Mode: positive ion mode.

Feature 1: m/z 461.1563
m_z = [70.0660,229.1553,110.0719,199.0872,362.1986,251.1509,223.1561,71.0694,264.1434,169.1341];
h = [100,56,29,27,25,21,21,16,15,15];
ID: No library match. No confident formula. Small ions: 169.1341 C9H17N2O+, 110.0719 C5H8N3+. Commonly read as 110.0719 (histidine immonium), though other structures fit. Retention time: 7.7 min.

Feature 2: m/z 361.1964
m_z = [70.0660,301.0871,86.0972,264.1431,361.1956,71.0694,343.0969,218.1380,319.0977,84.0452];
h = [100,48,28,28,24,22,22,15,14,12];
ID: Tentatively Pro-Pro-Phe, O=C(O)C(Cc1ccccc1)NC(=O)C1CCCN1C(=O)C1CCCN1 or a related isomer (C19H25N3O4, [M+H]+). Class: Polypeptides. The selected precursor is its M+1 isotope peak. Retention time: 7.7 min.

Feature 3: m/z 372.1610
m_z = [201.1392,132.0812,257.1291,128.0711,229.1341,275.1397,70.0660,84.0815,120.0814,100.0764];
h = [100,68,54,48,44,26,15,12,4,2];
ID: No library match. No confident formula. Small ions: 132.0812 C9H10N+, 128.0711 C6H10NO2+, 84.0815 C5H10N+. Retention time: 7.9 min.

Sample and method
Organism: Bacillus amyloliquefaciens
Mass spectrometer: Q Exactive
Preparation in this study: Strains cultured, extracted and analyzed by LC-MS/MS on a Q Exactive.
Strain: GZYCT-4
Data set: Tiny Earth JGI strains Batch 1
Tags: Tiny Earth, JGI, Antibiotic Discovery
